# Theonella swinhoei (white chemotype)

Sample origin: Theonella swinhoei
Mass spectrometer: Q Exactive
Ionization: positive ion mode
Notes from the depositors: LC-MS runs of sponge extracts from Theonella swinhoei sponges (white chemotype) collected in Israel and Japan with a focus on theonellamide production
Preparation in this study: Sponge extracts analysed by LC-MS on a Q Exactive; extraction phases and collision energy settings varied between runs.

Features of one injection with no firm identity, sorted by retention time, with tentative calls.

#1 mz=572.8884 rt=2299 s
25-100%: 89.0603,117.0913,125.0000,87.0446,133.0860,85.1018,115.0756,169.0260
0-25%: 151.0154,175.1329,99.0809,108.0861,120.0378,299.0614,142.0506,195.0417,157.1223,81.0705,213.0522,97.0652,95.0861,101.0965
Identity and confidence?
Fragments with one fitting formula: 142.0506 C6H8NO3+, 117.0913 C6H13O2+, 115.0756 C6H11O2+, 99.0809 C6H11O+, 89.0603 C4H9O2+, 87.0446 C4H7O2+, 85.1018 C6H13+, 81.0705 C6H9+. Possible markers: 89.0603 (polyethylene glycol unit).

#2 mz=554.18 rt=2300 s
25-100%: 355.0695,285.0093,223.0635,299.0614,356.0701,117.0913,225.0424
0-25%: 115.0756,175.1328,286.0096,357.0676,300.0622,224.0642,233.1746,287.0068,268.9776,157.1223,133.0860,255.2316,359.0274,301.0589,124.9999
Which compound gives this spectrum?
Reads as siloxane background ion. Estimated probability 0.95.

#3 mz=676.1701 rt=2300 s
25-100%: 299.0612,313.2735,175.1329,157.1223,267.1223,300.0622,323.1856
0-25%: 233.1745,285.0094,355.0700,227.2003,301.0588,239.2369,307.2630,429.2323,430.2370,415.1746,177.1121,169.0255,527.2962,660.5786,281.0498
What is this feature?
Fragments with one fitting formula: 169.0255 C6H5N2O4+.

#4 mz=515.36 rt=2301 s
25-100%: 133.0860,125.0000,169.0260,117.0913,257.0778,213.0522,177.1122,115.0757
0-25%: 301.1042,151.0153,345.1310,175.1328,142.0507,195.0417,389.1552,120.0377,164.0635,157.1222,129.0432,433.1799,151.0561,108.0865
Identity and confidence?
Fragments with one fitting formula: 142.0507 C6H8NO3+, 117.0913 C6H13O2+, 115.0757 C6H11O2+.

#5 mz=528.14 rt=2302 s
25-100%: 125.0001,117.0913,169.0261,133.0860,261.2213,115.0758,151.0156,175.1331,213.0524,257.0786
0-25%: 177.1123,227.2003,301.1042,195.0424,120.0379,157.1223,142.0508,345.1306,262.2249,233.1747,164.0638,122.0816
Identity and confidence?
Fragments with one fitting formula: 142.0508 C6H8NO3+, 117.0913 C6H13O2+, 115.0758 C6H11O2+.

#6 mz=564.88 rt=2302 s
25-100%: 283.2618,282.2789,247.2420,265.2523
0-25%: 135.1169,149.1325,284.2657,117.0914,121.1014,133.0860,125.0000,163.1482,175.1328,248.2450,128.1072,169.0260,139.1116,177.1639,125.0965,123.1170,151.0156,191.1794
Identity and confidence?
Fragments with one fitting formula: 163.1482 C12H19+, 149.1325 C11H17+, 135.1169 C10H15+, 125.0965 C8H13O+, 123.1170 C9H15+, 121.1014 C9H13+, 117.0914 C6H13O2+.

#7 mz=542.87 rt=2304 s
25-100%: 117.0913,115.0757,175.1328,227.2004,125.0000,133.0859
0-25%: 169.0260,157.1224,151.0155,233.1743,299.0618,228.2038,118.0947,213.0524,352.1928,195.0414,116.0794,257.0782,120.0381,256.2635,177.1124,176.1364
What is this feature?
Fragments with one fitting formula: 117.0913 C6H13O2+, 115.0757 C6H11O2+.

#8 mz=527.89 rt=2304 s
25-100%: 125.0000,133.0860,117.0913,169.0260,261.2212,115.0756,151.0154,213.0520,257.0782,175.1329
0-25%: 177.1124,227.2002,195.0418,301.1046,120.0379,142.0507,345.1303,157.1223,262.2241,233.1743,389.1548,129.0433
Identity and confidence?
Fragments with one fitting formula: 142.0507 C6H8NO3+, 117.0913 C6H13O2+, 115.0756 C6H11O2+.

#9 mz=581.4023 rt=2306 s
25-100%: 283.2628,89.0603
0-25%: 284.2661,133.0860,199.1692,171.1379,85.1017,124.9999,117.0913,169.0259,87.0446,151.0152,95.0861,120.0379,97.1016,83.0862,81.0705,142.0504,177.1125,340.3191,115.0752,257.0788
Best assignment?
Fragments with one fitting formula: 89.0603 C4H9O2+, 85.1017 C6H13+. Possible markers: 89.0603 (polyethylene glycol unit).

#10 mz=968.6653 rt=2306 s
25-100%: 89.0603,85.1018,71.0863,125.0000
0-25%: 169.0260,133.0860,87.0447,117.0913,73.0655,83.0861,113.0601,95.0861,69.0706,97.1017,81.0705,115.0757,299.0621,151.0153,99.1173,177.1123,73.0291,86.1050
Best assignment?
Fragments with one fitting formula: 117.0913 C6H13O2+, 113.0601 C6H9O2+, 89.0603 C4H9O2+, 87.0447 C4H7O2+, 85.1018 C6H13+, 83.0861 C6H11+, 73.0655 C4H9O+, 71.0863 C5H11+. Possible markers: 89.0603 (polyethylene glycol unit).

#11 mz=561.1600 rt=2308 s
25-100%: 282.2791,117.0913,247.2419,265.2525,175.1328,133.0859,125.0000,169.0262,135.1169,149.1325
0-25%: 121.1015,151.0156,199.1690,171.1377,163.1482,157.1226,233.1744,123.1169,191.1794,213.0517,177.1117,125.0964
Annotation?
Fragments with one fitting formula: 163.1482 C12H19+, 149.1325 C11H17+, 135.1169 C10H15+, 125.0964 C8H13O+, 123.1169 C9H15+, 121.1015 C9H13+, 117.0913 C6H13O2+.

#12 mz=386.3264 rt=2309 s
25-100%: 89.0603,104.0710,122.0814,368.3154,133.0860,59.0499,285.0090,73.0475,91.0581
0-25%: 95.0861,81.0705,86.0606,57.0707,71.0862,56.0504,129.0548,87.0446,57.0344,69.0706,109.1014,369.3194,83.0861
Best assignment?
Fragments with one fitting formula: 122.0814 C4H12NO3+, 104.0710 C4H10NO2+, 95.0861 C7H11+, 89.0603 C4H9O2+, 86.0606 C4H8NO+, 81.0705 C6H9+, 59.0499 C3H7O+, 57.0707 C4H9+. Possible markers: 89.0603 (polyethylene glycol unit).

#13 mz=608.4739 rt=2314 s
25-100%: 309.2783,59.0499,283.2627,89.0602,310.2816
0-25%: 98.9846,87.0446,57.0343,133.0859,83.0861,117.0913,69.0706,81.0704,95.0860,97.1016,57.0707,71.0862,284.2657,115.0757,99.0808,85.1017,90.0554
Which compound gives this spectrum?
Fragments with one fitting formula: 117.0913 C6H13O2+, 89.0602 C4H9O2+, 87.0446 C4H7O2+, 83.0861 C6H11+, 81.0704 C6H9+, 69.0706 C5H9+, 59.0499 C3H7O+, 57.0343 C3H5O+. Possible markers: 89.0602 (polyethylene glycol unit).

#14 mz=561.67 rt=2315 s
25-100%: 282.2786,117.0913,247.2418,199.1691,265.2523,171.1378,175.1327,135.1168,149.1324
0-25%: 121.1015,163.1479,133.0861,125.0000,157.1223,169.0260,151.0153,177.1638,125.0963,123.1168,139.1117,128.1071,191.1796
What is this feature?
Fragments with one fitting formula: 135.1168 C10H15+, 123.1168 C9H15+, 121.1015 C9H13+, 117.0913 C6H13O2+.

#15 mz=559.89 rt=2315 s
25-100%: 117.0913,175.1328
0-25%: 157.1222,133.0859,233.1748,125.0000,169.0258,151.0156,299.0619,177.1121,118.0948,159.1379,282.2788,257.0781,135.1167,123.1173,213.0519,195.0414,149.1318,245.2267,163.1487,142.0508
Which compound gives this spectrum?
Fragments with one fitting formula: 123.1173 C9H15+, 117.0913 C6H13O2+.
